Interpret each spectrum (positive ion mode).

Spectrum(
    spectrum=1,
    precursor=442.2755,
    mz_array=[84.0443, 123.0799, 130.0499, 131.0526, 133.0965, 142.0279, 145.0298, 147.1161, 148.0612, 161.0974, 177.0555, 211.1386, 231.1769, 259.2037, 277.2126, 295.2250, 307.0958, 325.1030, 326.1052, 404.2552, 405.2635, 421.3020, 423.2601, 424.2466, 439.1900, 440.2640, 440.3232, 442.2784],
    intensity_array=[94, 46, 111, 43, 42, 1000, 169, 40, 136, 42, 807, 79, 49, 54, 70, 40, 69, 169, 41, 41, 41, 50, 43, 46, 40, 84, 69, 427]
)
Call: Fragments with one fitting formula: 130.0499 C5H8NO3+, 84.0443 C4H6NO+. Observed at 4.9 min.

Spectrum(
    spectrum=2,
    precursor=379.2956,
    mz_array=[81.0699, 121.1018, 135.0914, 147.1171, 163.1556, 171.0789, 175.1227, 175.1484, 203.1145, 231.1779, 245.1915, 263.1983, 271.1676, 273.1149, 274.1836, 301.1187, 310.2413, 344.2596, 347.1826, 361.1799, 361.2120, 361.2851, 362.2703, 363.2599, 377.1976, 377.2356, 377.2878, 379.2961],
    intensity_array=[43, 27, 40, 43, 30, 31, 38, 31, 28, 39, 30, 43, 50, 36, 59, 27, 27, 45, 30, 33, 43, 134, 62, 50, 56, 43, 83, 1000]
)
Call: Tentative composition C22H39N2O3+. Observed at 4.9 min.

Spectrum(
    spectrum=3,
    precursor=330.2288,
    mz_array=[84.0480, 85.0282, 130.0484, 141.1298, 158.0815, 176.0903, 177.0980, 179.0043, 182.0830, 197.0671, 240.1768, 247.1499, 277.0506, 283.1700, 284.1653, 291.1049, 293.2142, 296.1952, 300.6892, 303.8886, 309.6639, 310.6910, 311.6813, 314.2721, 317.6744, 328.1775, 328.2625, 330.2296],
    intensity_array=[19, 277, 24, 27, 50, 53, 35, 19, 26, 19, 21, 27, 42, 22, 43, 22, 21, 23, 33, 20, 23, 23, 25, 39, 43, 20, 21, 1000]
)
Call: Tentative composition C17H32NO5+. Likely class: Fatty Acyls. (p = 0.60). Observed at 4.9 min.
Annotated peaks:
- m/z 85.0282 C4H5O2+
- m/z 158.0815 C7H12NO3+ loss of C10H20O2
- m/z 240.1768 C17H22N+ loss of H10O5
- m/z 330.2296 C17H32NO5+ precursor

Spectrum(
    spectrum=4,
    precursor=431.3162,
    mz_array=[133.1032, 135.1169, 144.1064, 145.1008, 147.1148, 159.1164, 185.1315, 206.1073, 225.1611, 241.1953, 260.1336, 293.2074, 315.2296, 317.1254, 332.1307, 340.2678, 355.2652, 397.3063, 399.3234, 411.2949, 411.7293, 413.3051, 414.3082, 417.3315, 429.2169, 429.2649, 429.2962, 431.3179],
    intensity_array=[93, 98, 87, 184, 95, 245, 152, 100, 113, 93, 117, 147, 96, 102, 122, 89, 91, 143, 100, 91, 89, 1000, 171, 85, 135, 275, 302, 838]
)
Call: Composition C27H43O4+; not identified further. Observed at 5.0 min.

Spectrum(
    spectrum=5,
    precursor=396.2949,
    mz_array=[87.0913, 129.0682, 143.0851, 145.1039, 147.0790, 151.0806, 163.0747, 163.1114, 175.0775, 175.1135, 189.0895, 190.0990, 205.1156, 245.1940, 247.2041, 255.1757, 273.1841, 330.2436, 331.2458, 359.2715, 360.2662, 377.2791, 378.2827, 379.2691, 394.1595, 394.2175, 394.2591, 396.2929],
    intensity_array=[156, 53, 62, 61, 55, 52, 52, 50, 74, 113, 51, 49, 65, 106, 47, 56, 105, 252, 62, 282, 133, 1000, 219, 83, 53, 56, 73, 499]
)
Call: Fragments with one fitting formula: 87.0913 C4H11N2+. Tentative formulas, best first: C19H42NO7+ (32% of fragment height). Observed at 5.0 min.

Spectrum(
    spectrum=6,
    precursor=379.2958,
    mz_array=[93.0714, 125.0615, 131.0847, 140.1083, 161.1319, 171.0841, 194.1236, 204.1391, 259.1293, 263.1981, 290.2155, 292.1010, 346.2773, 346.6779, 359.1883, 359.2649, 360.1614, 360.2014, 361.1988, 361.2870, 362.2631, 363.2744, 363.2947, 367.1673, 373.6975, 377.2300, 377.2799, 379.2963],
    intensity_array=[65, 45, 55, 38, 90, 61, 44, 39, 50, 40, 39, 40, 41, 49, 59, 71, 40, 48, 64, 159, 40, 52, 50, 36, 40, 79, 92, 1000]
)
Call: Tentative composition C22H39N2O3+. This scan alone may not settle the call. Observed at 5.0 min.

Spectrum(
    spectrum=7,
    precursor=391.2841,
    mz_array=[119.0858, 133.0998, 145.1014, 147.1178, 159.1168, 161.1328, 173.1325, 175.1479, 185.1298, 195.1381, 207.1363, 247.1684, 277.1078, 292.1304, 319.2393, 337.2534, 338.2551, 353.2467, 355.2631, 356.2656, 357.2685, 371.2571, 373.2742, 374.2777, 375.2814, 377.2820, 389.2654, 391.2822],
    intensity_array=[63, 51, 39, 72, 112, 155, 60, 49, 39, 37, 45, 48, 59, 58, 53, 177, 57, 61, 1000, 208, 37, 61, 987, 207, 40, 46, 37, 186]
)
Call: Tentatively cholic acid, CC(CCC(=O)O)C1CCC2C3C(O)CC4CC(O)CCC4(C)C3CC(O)C12C or a related isomer (C24H40O5, [M+H-H2O]+). Likely class: Steroids and steroid derivatives. (p = 0.59). Observed at 5.0 min.
Annotated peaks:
- m/z 119.0858 C9H11+
- m/z 147.1178 C11H15+
- m/z 159.1168 C12H15+
- m/z 161.1328 C12H17+
- m/z 173.1325 C13H17+
- m/z 175.1479 C13H19+
- m/z 247.1684 C16H23O2+ loss of C8H16O2
- m/z 337.2534 C24H33O+ loss of 3 H2O
- m/z 355.2631 C24H35O2+ loss of 2 H2O
- m/z 373.2742 C24H37O3+ loss of H2O
- m/z 391.2822 C24H39O4+ precursor
Chance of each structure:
- 3beta-Hydroxy-11-oxo-5beta-cholan-24-oic Acid, CC(CCC(=O)O)C1CCC2C3CCC4CC(O)CCC4(C)C3C(=O)CC12C as [M+H]+ (6%)
- cholic acid, CC(CCC(=O)O)C1CCC2C3C(O)CC4CC(O)CCC4(C)C3CC(O)C12C as [M+H-H2O]+ (4%)
- 3a,7k-chenodeoxy-cholic-acid, CC(CCC(=O)O)C1CCC2C3C(=O)CC4CC(O)CCC4(C)C3CCC12C as [M+H]+ (4%)
- not listed (86%)

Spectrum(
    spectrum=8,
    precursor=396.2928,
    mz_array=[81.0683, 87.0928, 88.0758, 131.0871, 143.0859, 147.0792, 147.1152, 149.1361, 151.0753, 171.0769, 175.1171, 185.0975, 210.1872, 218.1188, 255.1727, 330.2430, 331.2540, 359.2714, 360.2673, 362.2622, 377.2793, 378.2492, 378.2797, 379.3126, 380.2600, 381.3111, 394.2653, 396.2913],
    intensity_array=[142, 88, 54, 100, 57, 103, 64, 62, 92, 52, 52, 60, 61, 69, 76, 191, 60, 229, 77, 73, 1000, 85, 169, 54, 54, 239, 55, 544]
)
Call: Fragments with one fitting formula: 143.0859 C11H11+, 88.0758 C4H10NO+, 87.0928 C4H11N2+. Observed at 5.0 min.

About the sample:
Species: Mus musculus
Instrument: maXis
Preparation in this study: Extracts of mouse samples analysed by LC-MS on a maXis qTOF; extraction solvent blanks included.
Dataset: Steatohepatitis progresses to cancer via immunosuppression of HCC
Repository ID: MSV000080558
